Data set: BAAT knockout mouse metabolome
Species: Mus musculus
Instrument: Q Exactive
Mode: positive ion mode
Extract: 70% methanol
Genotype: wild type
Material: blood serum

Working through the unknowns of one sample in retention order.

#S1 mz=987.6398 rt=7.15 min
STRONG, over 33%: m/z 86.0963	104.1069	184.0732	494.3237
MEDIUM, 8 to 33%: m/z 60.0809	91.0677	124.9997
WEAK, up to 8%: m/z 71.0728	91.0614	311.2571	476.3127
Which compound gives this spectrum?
Ion formula probably C48H97N2O14P2+. Likely class: Glycerophospholipids. Estimated probability 0.88.
Annotated peaks: 60.0809 C3H10N+; 86.0963 C5H12N+; 104.1069 C5H14NO+; 124.9997 C2H6O4P+; 184.0732 C5H15NO4P+; 476.3127 C24H47NO6P+; 494.3237 C24H49NO7P+

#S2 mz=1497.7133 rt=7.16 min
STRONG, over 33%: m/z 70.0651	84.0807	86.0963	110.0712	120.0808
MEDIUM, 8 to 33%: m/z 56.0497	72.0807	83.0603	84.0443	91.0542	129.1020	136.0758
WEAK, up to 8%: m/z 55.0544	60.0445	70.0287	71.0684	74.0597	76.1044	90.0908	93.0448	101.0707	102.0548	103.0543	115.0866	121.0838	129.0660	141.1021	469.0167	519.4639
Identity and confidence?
By mass alone: 141.1021 C7H13N2O+, 136.0758 C8H10NO+, 129.1020 C6H13N2O+, 120.0808 C8H10N+, 115.0866 C5H11N2O+, 110.0712 C5H8N3+, 103.0543 C8H7+, 102.0548 C4H8NO2+, 101.0707 C4H9N2O+, 93.0448 C5H5N2+, 91.0542 C7H7+, 86.0963 C5H12N+, 84.0807 C5H10N+, 84.0443 C4H6NO+, 83.0603 C4H7N2+, 72.0807 C4H10N+, 70.0651 C4H8N+, 56.0497 C3H6N+.

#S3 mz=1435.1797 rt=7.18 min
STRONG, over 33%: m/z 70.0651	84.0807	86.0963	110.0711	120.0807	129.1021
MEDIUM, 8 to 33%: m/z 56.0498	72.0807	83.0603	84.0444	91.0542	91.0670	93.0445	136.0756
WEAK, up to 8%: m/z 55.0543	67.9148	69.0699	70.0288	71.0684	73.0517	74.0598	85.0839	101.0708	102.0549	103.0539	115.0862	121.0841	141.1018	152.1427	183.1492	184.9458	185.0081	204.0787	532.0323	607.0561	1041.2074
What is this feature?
By mass alone: 136.0756 C8H10NO+, 129.1021 C6H13N2O+, 120.0807 C8H10N+, 115.0862 C5H11N2O+, 110.0711 C5H8N3+, 103.0539 C8H7+, 102.0549 C4H8NO2+, 93.0445 C5H5N2+, 91.0542 C7H7+, 86.0963 C5H12N+, 84.0807 C5H10N+, 84.0444 C4H6NO+, 83.0603 C4H7N2+, 72.0807 C4H10N+, 70.0651 C4H8N+, 69.0699 C5H9+, 56.0498 C3H6N+, 55.0543 C4H7+.

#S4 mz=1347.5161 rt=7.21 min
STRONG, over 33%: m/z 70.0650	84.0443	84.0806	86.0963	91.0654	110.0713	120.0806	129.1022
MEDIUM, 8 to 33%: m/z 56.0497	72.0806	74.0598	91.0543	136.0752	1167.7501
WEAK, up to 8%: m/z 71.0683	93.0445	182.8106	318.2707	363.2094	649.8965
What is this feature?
By mass alone: 136.0752 C8H10NO+, 129.1022 C6H13N2O+, 120.0806 C8H10N+, 110.0713 C5H8N3+, 93.0445 C5H5N2+, 91.0543 C7H7+, 86.0963 C5H12N+, 84.0806 C5H10N+, 84.0443 C4H6NO+, 74.0598 C3H8NO+, 72.0806 C4H10N+, 70.0650 C4H8N+, 56.0497 C3H6N+.

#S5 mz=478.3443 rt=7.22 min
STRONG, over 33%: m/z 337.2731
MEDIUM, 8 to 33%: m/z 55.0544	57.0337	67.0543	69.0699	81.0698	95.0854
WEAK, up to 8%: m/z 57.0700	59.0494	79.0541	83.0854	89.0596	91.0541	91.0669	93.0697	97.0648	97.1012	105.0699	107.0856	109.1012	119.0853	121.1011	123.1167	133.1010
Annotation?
Ranked ion formulas (unconfirmed): C28H49NO3P+ (score 0.32, explains 100%). By mass alone: 109.1012 C8H13+, 95.0854 C7H11+, 93.0697 C7H9+, 83.0854 C6H11+, 81.0698 C6H9+, 79.0541 C6H7+, 69.0699 C5H9+, 67.0543 C5H7+, 57.0337 C3H5O+, 55.0544 C4H7+.

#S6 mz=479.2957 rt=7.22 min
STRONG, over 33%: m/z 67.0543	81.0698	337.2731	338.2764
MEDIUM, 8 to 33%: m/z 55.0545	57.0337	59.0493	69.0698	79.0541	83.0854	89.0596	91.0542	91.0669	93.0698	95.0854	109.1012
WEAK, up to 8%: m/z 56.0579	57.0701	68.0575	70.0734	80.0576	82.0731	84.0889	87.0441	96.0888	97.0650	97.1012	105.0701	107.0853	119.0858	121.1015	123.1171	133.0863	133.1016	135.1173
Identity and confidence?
Ion formula C23H45NO7P+; adduct and structure open. The selected precursor is its M+1 isotope peak. Estimated probability 0.97.

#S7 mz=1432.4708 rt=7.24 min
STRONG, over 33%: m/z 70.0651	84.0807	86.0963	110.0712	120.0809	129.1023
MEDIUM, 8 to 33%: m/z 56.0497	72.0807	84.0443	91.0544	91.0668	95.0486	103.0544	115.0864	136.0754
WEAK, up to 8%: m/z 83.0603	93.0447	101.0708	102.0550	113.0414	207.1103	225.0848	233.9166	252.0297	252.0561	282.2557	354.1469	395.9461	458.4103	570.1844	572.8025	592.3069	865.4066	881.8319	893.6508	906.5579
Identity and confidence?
By mass alone: 136.0754 C8H10NO+, 129.1023 C6H13N2O+, 120.0809 C8H10N+, 115.0864 C5H11N2O+, 110.0712 C5H8N3+, 103.0544 C8H7+, 102.0550 C4H8NO2+, 101.0708 C4H9N2O+, 95.0486 C6H7O+, 93.0447 C5H5N2+, 91.0544 C7H7+, 86.0963 C5H12N+, 84.0807 C5H10N+, 84.0443 C4H6NO+, 83.0603 C4H7N2+, 72.0807 C4H10N+, 70.0651 C4H8N+, 56.0497 C3H6N+.

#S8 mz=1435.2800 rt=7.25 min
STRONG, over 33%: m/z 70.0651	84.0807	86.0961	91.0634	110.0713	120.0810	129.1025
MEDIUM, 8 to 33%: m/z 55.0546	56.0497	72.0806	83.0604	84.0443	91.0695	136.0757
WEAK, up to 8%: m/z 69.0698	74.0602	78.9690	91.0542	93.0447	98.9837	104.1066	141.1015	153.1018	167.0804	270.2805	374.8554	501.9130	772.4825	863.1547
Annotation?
By mass alone: 153.1018 C8H13N2O+, 136.0757 C8H10NO+, 129.1025 C6H13N2O+, 120.0810 C8H10N+, 110.0713 C5H8N3+, 93.0447 C5H5N2+, 91.0542 C7H7+, 86.0961 C5H12N+, 84.0807 C5H10N+, 84.0443 C4H6NO+, 83.0604 C4H7N2+, 74.0602 C3H8NO+, 72.0806 C4H10N+, 70.0651 C4H8N+, 69.0698 C5H9+, 56.0497 C3H6N+, 55.0546 C4H7+.
